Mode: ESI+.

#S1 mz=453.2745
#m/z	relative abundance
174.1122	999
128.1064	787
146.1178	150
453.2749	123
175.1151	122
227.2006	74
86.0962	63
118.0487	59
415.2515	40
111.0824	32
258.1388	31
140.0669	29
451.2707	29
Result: By mass alone: 146.1178 C7H16NO2+, 86.0962 C5H12N+. Eluted at 320 s.

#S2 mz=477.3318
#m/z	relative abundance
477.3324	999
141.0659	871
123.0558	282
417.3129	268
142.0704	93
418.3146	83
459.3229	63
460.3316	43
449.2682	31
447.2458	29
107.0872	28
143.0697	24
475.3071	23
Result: Tentative composition C27H45N2O5+. Confidence 0.81. Eluted at 240 s.
Annotated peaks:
- m/z 123.0558 C6H7N2O+
- m/z 141.0659 C6H9N2O2+
- m/z 417.3129 C25H41N2O3+
- m/z 459.3229 C27H43N2O4+
- m/z 477.3324 precursor

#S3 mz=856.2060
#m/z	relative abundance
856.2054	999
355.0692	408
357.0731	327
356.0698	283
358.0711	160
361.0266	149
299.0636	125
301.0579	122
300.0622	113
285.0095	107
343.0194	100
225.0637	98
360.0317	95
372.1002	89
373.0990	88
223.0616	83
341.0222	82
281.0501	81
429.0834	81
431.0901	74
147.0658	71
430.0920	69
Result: By mass alone: 147.0658 C6H11O4+. Eluted at 556 s.

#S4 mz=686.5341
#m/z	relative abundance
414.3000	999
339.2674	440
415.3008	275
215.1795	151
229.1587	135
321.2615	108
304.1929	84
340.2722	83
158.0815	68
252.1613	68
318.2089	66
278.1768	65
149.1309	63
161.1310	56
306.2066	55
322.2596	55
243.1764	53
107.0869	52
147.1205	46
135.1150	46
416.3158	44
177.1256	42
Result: Ion C42H72NO6+, likely [M+H]+ of C42H71NO6; structure open. Class: Steroids and steroid derivatives. Confidence 0.89. Eluted at 531 s.
Annotated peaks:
- m/z 158.0815 C7H12NO3+
- m/z 215.1795 C16H23+
- m/z 229.1587 C16H21O+
- m/z 306.2066 C18H28NO3+
- m/z 322.2596 C16H36NO5+
- m/z 414.3000 C26H40NO3+
- m/z 416.3158 C26H42NO3+
Structure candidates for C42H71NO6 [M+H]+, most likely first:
- CCCCCCC=CCCCCCCCC(=O)OC1CCC2(C)C(CCC3C2CC(O)C2(C)C(C(C)CCC(=O)NCC(=O)O)CCC32)C1 0.48
- CCCCCCC=CCCCCCCCC(=O)OC1CCC2(C)C(C1)CC(O)C1C2CCC2(C)C(C(C)CCC(=O)NCC(=O)O)CCC12 (in silico) 0.04
- other 0.48

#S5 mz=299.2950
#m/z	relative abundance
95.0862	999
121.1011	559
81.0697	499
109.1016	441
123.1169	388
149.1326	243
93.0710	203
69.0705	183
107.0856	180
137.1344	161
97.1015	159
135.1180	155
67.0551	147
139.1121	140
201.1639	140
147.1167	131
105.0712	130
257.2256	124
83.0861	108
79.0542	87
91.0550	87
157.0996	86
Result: Ion C19H39O2+, likely [M+H]+ of C19H38O2; structure open. A better scan would help confirm this. Confidence 0.79. Eluted at 371 s.
Annotated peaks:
- m/z 67.0551 C5H7+
- m/z 69.0705 C5H9+
- m/z 79.0542 C6H7+
- m/z 81.0697 C6H9+
- m/z 83.0861 C6H11+
- m/z 93.0710 C7H9+
- m/z 95.0862 C7H11+
- m/z 97.1015 C7H13+
- m/z 107.0856 C8H11+
- m/z 109.1016 C8H13+
- m/z 121.1011 C9H13+
- m/z 123.1169 C9H15+
- m/z 135.1180 C10H15+
- m/z 139.1121 C9H15O+
- m/z 149.1326 C11H17+
Structure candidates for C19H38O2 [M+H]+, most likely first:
- nonadec-10-ene-1,2-diol, CCCCCCCCC=CCCCCCCCC(O)CO 0.06
- 10-hydroxynonadecan-2-one, CCCCCCCCCC(O)CCCCCCCC(C)=O 0.05
- other 0.89

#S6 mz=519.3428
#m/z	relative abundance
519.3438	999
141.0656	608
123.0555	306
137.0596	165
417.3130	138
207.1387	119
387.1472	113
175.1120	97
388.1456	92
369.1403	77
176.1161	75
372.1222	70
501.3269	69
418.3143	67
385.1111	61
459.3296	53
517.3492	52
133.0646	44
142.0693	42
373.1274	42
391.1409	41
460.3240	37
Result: By mass alone: 141.0656 C6H9N2O2+, 133.0646 C9H9O+, 123.0555 C6H7N2O+. Candidate ion formulas, none certain: C29H47N2O6+ (52% of fragment height). Eluted at 263 s.

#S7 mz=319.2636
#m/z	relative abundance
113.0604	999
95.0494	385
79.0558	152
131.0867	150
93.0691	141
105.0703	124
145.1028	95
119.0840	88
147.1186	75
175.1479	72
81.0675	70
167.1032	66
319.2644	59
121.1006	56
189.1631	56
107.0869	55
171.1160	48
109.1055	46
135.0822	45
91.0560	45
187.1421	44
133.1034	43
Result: The ion is C21H35O2+. A better scan would help confirm this. Confidence 0.98. Eluted at 386 s.
Annotated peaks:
- m/z 93.0691 C7H9+
- m/z 95.0494 C6H7O+
- m/z 105.0703 C8H9+
- m/z 113.0604 C6H9O2+
- m/z 121.1006 C9H13+
- m/z 175.1479 C13H19+
- m/z 189.1631 C14H21+
- m/z 319.2644 precursor

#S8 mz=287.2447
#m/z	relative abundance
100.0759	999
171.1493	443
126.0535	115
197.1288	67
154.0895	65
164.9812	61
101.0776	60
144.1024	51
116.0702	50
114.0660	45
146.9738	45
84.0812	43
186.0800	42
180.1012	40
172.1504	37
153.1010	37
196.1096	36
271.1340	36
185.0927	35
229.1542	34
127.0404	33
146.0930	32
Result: Tentative composition C14H31N4O2+. Confidence 0.59. Eluted at 15 s.
Annotated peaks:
- m/z 84.0812 C5H10N+
- m/z 100.0759 C5H10NO+
- m/z 114.0660 C4H8N3O+
- m/z 116.0702 C5H10NO2+
- m/z 144.1024 C7H14NO2+
- m/z 171.1493 C9H19N2O+
Structure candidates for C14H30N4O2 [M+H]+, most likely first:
- N1,N12-Diacetylspermine, CC(=O)NCCCNCCCCNCCCNC(C)=O 0.40
- other 0.60

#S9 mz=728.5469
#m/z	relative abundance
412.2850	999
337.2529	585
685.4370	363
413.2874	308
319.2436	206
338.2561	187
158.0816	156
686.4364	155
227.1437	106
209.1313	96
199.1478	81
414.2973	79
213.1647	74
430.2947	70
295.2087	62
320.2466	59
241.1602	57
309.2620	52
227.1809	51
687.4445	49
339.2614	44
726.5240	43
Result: [M+H]+ of C44H73NO7; a weak lead is CCCCCC=CCC=CCCCCCCCC(=O)OC1CCC2(C)C(C1)CC(O)C1C2CC(O)C2(C)C(C(C)CCC(=O)NCC(=O)O)CCC12 or something close to it. Confidence 0.63. Eluted at 495 s.
Annotated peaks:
- m/z 158.0816 C7H12NO3+
- m/z 199.1478 C15H19+
- m/z 213.1647 C16H21+
- m/z 227.1437 C16H19O+
- m/z 337.2529 C24H33O+
- m/z 412.2850 C26H38NO3+
- m/z 430.2947 C26H40NO4+
Structure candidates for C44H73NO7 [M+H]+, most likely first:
- CCCCCC=CCC=CCCCCCCCC(=O)OC1CCC2(C)C(C1)CC(O)C1C2CC(O)C2(C)C(C(C)CCC(=O)NCC(=O)O)CCC12 0.63
- CCCCCCC(O)CC=CCCCCCCCC(=O)OC1CCC2(C)C(CCC3C2CC(=O)C2(C)C(C(C)CCC(=O)NCC(=O)O)CCC32)C1 (in silico) 0.03
- other 0.34
